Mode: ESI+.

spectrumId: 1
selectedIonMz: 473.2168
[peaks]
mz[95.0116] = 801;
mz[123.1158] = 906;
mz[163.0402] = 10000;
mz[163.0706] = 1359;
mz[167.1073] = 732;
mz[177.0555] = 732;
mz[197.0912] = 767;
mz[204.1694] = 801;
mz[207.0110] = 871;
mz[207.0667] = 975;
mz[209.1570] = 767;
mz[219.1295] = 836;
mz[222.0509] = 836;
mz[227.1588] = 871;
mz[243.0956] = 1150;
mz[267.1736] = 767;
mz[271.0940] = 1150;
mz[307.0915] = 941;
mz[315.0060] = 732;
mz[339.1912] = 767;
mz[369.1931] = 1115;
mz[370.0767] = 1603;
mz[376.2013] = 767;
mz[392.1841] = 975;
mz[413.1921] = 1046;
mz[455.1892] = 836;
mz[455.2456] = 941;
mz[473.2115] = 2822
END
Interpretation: Ion formula probably C26H33O8+. A better scan would help confirm this. Eluted at 3.1 min.

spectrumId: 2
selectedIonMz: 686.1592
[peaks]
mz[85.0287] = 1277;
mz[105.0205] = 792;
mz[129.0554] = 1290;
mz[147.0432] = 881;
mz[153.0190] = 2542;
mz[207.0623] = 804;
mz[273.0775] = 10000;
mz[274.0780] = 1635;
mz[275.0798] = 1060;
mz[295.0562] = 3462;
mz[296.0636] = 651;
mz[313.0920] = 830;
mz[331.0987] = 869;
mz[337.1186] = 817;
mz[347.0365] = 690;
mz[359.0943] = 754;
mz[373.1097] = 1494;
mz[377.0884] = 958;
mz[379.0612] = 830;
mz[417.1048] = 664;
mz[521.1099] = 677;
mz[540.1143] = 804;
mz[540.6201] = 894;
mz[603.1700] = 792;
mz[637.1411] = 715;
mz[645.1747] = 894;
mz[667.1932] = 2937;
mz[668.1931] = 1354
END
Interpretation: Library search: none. No formula scored well. Low-mass fragments fit 129.0554 C6H9O3+, 85.0287 C4H5O2+. Eluted at 3.1 min.

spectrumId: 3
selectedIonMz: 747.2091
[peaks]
mz[85.0308] = 332;
mz[153.0200] = 461;
mz[167.0705] = 591 <C9H11O3+>;
mz[177.0570] = 502;
mz[181.0504] = 1069 <C9H9O4+>;
mz[181.0839] = 437 <C8H14NaO3+>;
mz[191.0707] = 1895 <C11H11O3+>;
mz[209.0813] = 3806 <C11H13O4+>;
mz[273.0759] = 534 <C15H13O5+>;
mz[290.0627] = 332;
mz[295.0581] = 486 <C15H12NaO5+>;
mz[347.0515] = 332 <C18H12NaO6+>;
mz[352.0872] = 324;
mz[353.1033] = 348 <C20H17O6+>;
mz[355.1229] = 502;
mz[357.1365] = 300;
mz[367.1116] = 1449;
mz[413.1367] = 324 <C24H22NaO5+>;
mz[417.1567] = 2300 <C22H25O8+>;
mz[418.1648] = 373;
mz[459.1572] = 648;
mz[475.1491] = 761;
mz[539.1472] = 356;
mz[628.1676] = 324;
mz[685.2131] = 1093 <C32H38NaO15+>;
mz[686.2100] = 421;
mz[723.1450] = 883;
mz[747.2129] = 10000 <C33H40NaO18+ (precursor)>
END
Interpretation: [M+Na]+ of C33H40O18; a weak lead is Melitidin, CC1OC(OC2C(Oc3cc(O)c4c(c3)OC(c3ccc(O)cc3)CC4=O)OC(COC(=O)CC(C)(O)CC(=O)O)C(O)C2O)C(O)C(O)C1O or something close to it. This ion alone may not settle the call. Estimated probability 0.56. Eluted at 3.1 min.

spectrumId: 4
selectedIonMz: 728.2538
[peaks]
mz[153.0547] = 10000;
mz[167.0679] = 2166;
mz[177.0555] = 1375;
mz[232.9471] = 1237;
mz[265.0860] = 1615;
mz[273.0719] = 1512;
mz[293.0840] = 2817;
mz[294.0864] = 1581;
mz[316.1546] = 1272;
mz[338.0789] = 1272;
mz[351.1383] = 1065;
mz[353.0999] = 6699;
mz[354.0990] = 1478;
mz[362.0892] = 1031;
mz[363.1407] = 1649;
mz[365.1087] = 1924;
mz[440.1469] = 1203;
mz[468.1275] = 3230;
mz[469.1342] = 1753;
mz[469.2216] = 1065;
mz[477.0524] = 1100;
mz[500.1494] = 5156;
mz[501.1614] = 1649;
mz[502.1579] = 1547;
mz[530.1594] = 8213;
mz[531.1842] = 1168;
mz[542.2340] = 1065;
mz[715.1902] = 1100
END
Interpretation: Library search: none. Ranked ion formulas (unconfirmed): C34H43NNaO15+ 0.13. Low-mass fragments fit 153.0547 C8H9O3+. Eluted at 3.2 min.

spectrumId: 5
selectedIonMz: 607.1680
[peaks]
mz[119.0481] = 394;
mz[127.1120] = 224;
mz[153.0199] = 319;
mz[163.0666] = 217;
mz[175.0376] = 428;
mz[177.0539] = 482 <C10H9O3+>;
mz[207.0695] = 964;
mz[258.0543] = 305;
mz[261.0378] = 326;
mz[285.0895] = 258;
mz[286.0494] = 1066;
mz[287.0487] = 312;
mz[301.0714] = 10000 <C16H13O6+>;
mz[302.0740] = 1765;
mz[303.0872] = 2145 <C16H15O6+>;
mz[304.0872] = 754;
mz[304.1705] = 238;
mz[327.0904] = 217;
mz[337.0458] = 224;
mz[337.1089] = 448 <C20H17O5+>;
mz[345.0911] = 333;
mz[484.3188] = 251;
mz[516.1340] = 265;
mz[567.1165] = 238;
mz[591.1763] = 285;
mz[604.1895] = 272;
mz[605.2224] = 231;
mz[607.1650] = 4297 <C28H31O15+ (precursor)>
END
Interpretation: Ion formula probably C28H31O15+. A better scan would help confirm this. Estimated probability 0.84. Eluted at 3.4 min.

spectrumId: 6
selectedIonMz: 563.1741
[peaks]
mz[85.0304] = 366;
mz[145.0293] = 338;
mz[147.0450] = 272;
mz[147.0656] = 732 <C6H11O4+>;
mz[163.0441] = 375;
mz[171.0446] = 281;
mz[175.0365] = 629 <C8H8NaO3+>;
mz[207.0662] = 2954 <C11H11O4+>;
mz[208.0718] = 356;
mz[229.0896] = 310;
mz[244.9951] = 272;
mz[255.0658] = 10000 <C15H11O4+>;
mz[256.0682] = 863;
mz[257.0819] = 1820 <C15H13O4+>;
mz[258.0818] = 479;
mz[273.1950] = 450;
mz[317.1063] = 300;
mz[337.1035] = 525 <C18H18NaO5+>;
mz[351.1101] = 497;
mz[369.1223] = 835;
mz[403.1414] = 328;
mz[435.1584] = 272;
mz[509.0934] = 366;
mz[514.9497] = 347;
mz[526.0728] = 300;
mz[534.6561] = 328;
mz[561.2141] = 300;
mz[563.1785] = 1060 <C25H32NaO13+ (precursor)>
END
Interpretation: C25H32NaO13+; most likely C25H32O13 as [M+Na]+. No structure assigned. Estimated probability 0.76. Eluted at 3.4 min.

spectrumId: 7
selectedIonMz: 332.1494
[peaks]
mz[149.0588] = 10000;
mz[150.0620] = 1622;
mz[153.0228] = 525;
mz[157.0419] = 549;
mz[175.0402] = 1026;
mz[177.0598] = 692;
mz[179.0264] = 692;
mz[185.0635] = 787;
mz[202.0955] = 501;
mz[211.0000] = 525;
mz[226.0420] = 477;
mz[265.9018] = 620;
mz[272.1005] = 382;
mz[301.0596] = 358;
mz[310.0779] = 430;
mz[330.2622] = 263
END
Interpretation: Ion formula probably C18H22NO5+. Eluted at 3.4 min.

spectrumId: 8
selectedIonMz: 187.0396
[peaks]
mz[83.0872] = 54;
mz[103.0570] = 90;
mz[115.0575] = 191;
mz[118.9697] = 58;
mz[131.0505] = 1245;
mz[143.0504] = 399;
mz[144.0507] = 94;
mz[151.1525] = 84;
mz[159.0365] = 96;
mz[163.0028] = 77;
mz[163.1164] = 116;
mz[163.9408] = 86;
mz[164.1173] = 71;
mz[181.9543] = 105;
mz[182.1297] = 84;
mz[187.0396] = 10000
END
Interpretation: Ion formula C11H7O3+; adduct and structure open. A better scan would help confirm this. Eluted at 3.7 min.

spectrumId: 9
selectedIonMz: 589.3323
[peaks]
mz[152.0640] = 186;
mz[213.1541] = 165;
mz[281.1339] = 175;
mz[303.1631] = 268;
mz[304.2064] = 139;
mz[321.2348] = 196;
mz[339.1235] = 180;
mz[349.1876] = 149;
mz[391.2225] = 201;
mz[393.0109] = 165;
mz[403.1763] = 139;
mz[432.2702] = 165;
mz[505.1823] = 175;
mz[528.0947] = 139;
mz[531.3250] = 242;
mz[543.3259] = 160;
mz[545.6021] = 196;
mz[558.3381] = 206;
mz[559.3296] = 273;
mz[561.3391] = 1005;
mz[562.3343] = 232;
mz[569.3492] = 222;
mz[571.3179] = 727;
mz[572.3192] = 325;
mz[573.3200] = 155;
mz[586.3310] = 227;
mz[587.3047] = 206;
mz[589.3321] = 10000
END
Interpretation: Ion formula C27H46N6NaO7+; adduct and structure open. This ion alone may not settle the call. Eluted at 3.7 min.

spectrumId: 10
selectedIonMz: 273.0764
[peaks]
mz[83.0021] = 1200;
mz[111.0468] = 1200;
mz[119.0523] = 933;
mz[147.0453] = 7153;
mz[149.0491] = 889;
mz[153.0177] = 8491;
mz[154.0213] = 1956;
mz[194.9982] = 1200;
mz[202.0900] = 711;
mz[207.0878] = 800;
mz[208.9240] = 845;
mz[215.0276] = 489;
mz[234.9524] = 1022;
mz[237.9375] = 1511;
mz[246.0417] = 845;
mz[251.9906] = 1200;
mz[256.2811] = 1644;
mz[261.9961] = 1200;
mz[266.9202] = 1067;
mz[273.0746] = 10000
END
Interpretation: [M+H]+ of C15H12O5; a weak lead is naringenin, O=C1CC(c2ccc(O)cc2)Oc2cc(O)cc(O)c21 or something close to it. Eluted at 3.8 min.

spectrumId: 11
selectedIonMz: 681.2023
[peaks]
mz[85.0281] = 1014 <C4H5O2+>;
mz[97.0278] = 391;
mz[109.0285] = 391;
mz[127.0418] = 623;
mz[129.0573] = 942;
mz[131.0492] = 464 <C9H7O+>;
mz[145.0505] = 986 <C6H9O4+>;
mz[147.0620] = 782;
mz[153.0177] = 2566 <C7H5O4+>;
mz[225.1572] = 435;
mz[245.0489] = 609;
mz[249.0659] = 609;
mz[259.0514] = 406;
mz[275.0475] = 507;
mz[278.1045] = 478;
mz[285.0875] = 1130;
mz[287.0926] = 10000 <C16H15O5+>;
mz[288.0925] = 1942 <C23H12+•>;
mz[289.1010] = 449 <C23H13+>;
mz[293.0818] = 478 <C18H13O4+>;
mz[337.1089] = 928 <C20H17O5+>;
mz[389.6566] = 406;
mz[397.1311] = 406;
mz[497.9498] = 420;
mz[517.1535] = 536 <C22H29O14+>;
mz[565.1098] = 406;
mz[666.8334] = 536;
mz[679.1811] = 724
END
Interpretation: Ion formula probably C31H37O17+. Estimated probability 0.83. Eluted at 3.9 min.

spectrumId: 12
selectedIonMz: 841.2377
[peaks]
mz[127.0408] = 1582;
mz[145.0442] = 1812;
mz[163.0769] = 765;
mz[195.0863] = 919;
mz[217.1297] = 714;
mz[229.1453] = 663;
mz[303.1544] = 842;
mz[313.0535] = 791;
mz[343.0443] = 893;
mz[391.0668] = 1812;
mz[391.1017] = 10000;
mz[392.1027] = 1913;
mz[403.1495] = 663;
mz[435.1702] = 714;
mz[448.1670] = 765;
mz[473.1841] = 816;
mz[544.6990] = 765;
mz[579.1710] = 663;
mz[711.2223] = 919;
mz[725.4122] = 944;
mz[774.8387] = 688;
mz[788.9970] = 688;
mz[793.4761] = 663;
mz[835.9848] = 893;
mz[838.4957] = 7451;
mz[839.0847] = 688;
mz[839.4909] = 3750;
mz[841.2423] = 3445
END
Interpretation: Ion formula probably C37H45O22+. A better scan would help confirm this. Eluted at 4.1 min.

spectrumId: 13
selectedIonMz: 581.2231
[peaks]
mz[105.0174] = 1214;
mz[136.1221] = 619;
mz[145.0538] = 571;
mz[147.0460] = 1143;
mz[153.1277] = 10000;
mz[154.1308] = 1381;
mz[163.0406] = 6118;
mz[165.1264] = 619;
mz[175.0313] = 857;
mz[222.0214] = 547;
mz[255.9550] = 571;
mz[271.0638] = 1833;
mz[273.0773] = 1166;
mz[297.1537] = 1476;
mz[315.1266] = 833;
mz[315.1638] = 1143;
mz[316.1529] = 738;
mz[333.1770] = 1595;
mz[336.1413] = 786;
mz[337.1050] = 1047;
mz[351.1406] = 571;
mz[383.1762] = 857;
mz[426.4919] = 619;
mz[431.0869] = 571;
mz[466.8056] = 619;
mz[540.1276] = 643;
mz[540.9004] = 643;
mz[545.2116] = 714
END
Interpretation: Ion formula probably C28H37O13+. A better scan would help confirm this. Eluted at 4.1 min.

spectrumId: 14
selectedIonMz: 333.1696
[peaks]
mz[79.0567] = 309;
mz[93.0708] = 579 <C7H9+>;
mz[107.0854] = 630 <C8H11+>;
mz[109.1019] = 367;
mz[135.1150] = 2554;
mz[137.0594] = 360;
mz[149.0605] = 2046 <C9H9O2+>;
mz[150.0607] = 277;
mz[153.1277] = 5337 <C10H17O+>;
mz[154.1306] = 1184;
mz[163.0385] = 10000 <C9H7O3+>;
mz[164.0434] = 856;
mz[175.0418] = 296;
mz[187.0384] = 257;
mz[189.0526] = 219;
mz[199.0404] = 219;
mz[213.0708] = 225;
mz[215.0642] = 206;
mz[227.0709] = 309;
mz[255.0861] = 206;
mz[297.1475] = 1422;
mz[298.1557] = 225;
mz[331.2159] = 322
END
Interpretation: Tentatively Marmin, CC(=CCOc1ccc2ccc(=O)oc2c1)CCC(O)C(C)(C)O (C19H24O5, [M+H]+). Estimated probability 0.62. Eluted at 4.4 min.
Candidates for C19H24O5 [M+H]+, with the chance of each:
- Marmin, CC(=CCOc1ccc2ccc(=O)oc2c1)CCC(O)C(C)(C)O, p=0.62
- something else, p=0.38

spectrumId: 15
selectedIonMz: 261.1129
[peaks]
mz[131.0477] = 2522;
mz[132.0511] = 276;
mz[159.0474] = 224;
mz[161.0600] = 374;
mz[187.0381] = 392;
mz[189.0549] = 10000 <C11H9O3+>;
mz[190.0607] = 731;
mz[191.0751] = 259;
mz[201.0543] = 420 <C12H9O3+>;
mz[243.1046] = 1209;
mz[244.1098] = 242;
mz[261.1136] = 3184 <C15H17O4+ (precursor)>
END
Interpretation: Ion formula C15H17O4+; adduct and structure open. A better scan would help confirm this. Estimated probability 0.98. Eluted at 4.4 min.

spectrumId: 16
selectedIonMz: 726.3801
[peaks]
mz[149.0632] = 424;
mz[157.1315] = 216;
mz[243.9794] = 216;
mz[276.0778] = 296;
mz[294.1635] = 208;
mz[314.8689] = 208;
mz[318.1807] = 216;
mz[320.2076] = 352;
mz[336.1372] = 288;
mz[384.1553] = 216;
mz[398.2123] = 272;
mz[413.2144] = 224;
mz[492.0738] = 256;
mz[526.1667] = 240 <C21H25N7NaO8+>;
mz[610.2966] = 264;
mz[615.2704] = 224;
mz[638.3316] = 408 <C32H44N7O7+>;
mz[650.5948] = 312;
mz[654.3514] = 264 <C34H48N5O8+>;
mz[657.2006] = 216;
mz[682.3585] = 1240;
mz[683.3802] = 456;
mz[699.3807] = 240;
mz[706.3910] = 224;
mz[708.3485] = 360;
mz[709.3779] = 296 <C34H52N7NaO8+•>;
mz[723.8703] = 288;
mz[726.3809] = 10000 <C34H53N7NaO9+ (precursor)>
END
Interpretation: Ion formula probably C34H53N7NaO9+. A better scan would help confirm this. Estimated probability 0.81. Eluted at 4.5 min.

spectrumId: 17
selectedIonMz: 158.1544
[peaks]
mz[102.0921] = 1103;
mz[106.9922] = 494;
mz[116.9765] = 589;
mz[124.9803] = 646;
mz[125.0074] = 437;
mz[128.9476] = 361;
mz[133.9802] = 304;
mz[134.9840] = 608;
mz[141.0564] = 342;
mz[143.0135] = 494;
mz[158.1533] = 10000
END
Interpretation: C9H20NO+; most likely C9H19NO as [M+H]+. No structure assigned. Eluted at 4.6 min.

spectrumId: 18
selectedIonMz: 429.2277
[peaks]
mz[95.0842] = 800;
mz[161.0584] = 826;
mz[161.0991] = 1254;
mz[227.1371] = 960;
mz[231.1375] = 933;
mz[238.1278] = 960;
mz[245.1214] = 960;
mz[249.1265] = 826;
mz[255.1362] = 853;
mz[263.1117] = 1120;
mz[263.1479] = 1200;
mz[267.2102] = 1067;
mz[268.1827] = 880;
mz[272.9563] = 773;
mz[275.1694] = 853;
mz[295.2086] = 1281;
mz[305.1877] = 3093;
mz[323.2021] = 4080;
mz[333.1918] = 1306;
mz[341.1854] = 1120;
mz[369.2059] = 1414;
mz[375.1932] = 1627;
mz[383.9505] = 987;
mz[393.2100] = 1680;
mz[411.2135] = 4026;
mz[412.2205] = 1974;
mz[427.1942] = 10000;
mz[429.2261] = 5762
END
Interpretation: Ion formula probably C25H33O6+. Eluted at 4.7 min.

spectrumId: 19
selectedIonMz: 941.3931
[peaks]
mz[145.1015] = 437 <C11H13+>;
mz[158.1124] = 559;
mz[161.0603] = 1166 <C10H9O2+>;
mz[173.1359] = 486;
mz[205.0463] = 535;
mz[213.1327] = 437;
mz[215.1040] = 522;
mz[225.0905] = 437 <C15H13O2+>;
mz[225.1266] = 510 <C16H17O+>;
mz[309.1032] = 583;
mz[337.1844] = 741;
mz[339.1992] = 717;
mz[383.1931] = 729 <C16H31O10+>;
mz[385.1913] = 462;
mz[397.1936] = 887;
mz[409.1933] = 437;
mz[425.1507] = 450 <C13H29O15+>;
mz[425.1974] = 3110 <C25H29O6+>;
mz[426.2043] = 437;
mz[427.2107] = 1810 <C25H31O6+>;
mz[435.1823] = 486 <C26H27O6+>;
mz[443.2031] = 1106 <C32H27O2+>;
mz[444.2160] = 790;
mz[453.1876] = 705 <C33H25O2+>;
mz[468.9364] = 437;
mz[471.2014] = 10000 <C26H31O8+>;
mz[472.2070] = 2212;
mz[614.4485] = 498
END
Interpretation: [2M+H]+ of C26H30O8; a weak lead is Limonin, CC1(C)OC2CC(=O)OCC23C1CC(=O)C1(C)C3CCC2(C)C(c3ccoc3)OC(=O)C3OC321 or something close to it. This ion alone may not settle the call. Estimated probability 0.56. Eluted at 4.9 min.

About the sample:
Sample origin: Citrus sinensis
Mass spectrometer: maXis 4G
Study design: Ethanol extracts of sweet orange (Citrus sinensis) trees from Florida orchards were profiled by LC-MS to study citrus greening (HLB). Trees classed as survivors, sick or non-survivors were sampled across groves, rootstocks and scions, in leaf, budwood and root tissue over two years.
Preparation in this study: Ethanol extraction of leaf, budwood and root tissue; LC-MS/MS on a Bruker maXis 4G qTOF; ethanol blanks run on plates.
Material: Budwood
Health: Survivor
Disease rating: 2
Setting: orchard grove
Strain: Ruby Red scion
Genotype: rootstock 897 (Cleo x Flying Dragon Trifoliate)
Extract: ethanol
Study: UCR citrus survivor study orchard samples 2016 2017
